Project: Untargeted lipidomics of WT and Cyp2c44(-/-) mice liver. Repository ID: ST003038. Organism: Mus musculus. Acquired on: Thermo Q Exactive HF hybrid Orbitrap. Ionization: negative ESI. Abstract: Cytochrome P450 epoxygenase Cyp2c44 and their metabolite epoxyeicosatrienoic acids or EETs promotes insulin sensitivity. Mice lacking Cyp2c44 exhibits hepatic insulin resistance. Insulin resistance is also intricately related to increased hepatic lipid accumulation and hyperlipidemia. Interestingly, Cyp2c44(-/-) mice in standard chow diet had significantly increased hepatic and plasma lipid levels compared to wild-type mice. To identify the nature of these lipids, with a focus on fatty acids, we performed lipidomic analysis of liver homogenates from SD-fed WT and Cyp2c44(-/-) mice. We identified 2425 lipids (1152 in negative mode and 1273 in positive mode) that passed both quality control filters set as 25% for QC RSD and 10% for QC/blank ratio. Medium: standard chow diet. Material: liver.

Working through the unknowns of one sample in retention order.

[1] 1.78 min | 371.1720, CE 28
57.035 | 39 C3H5O- / 59.014 | 68 C2H3O2- / 61.988 | 9 / 71.013 | 23 C3H3O2- / 73.029 | 15 C3H5O2- / 85.030 | 11 C4H5O2- / 87.009 | 59 C3H3O3- / 89.025 | 12 C3H5O3- / 95.050 | 8 C6H7O- / 97.066 | 24 C6H9O- / 99.045 | 34 C5H7O2- / 111.045 | 14 C6H7O2- / 111.082 | 18 C7H11O- / 112.986 | 25 / 113.061 | 36 C6H9O2- / 124.008 | 18 / 125.061 | 9 C7H9O2- / 127.040 | 9 C6H7O3- / 129.056 | 16 C6H9O3- / 137.061 | 16 C8H9O2- / 139.077 | 20 C8H11O2- / 140.048 | 11 C7H8O3-• / 143.072 | 32 C7H11O3- / 171.103 | 10 C9H15O3- / 214.816 | 17 / 300.961 | 9 / 353.215 | 8 / 371.171 | 100 C18H27O8- (precursor)
Which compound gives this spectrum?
Best ion formula, uncertain: C18H27O8-. Another ion of the same compound would help confirm this. (p = 0.72) The spectrum may be mixed.

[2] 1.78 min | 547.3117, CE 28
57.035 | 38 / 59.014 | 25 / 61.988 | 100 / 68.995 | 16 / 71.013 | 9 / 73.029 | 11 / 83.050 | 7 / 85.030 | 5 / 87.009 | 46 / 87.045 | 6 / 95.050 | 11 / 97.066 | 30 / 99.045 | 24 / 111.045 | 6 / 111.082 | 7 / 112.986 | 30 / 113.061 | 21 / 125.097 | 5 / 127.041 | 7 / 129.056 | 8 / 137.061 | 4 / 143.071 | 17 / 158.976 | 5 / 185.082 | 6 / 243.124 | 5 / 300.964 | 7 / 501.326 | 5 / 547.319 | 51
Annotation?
Fragments with one fitting formula: 143.071 C7H11O3-, 129.056 C6H9O3-, 127.041 C6H7O3-, 125.097 C8H13O-, 113.061 C6H9O2-, 111.082 C7H11O-, 111.045 C6H7O2-, 99.045 C5H7O2-, 97.066 C6H9O-, 95.050 C6H7O-, 87.045 C4H7O2-, 87.009 C3H3O3-, 83.050 C5H7O-, 59.014 C2H3O2-, 57.035 C3H5O-. The spectrum may be mixed.

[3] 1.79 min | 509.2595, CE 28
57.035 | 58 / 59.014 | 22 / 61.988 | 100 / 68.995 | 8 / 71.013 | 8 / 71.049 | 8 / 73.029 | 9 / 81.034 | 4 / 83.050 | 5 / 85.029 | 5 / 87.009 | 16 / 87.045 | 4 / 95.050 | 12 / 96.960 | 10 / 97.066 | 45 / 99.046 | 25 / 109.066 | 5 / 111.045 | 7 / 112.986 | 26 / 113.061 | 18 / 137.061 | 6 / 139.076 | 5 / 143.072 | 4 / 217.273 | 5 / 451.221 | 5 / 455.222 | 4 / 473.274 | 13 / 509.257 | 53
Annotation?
Fragments with one fitting formula: 113.061 C6H9O2-, 111.045 C6H7O2-, 99.046 C5H7O2-, 97.066 C6H9O-, 95.050 C6H7O-, 87.009 C3H3O3-, 85.029 C4H5O2-, 59.014 C2H3O2-, 57.035 C3H5O-.
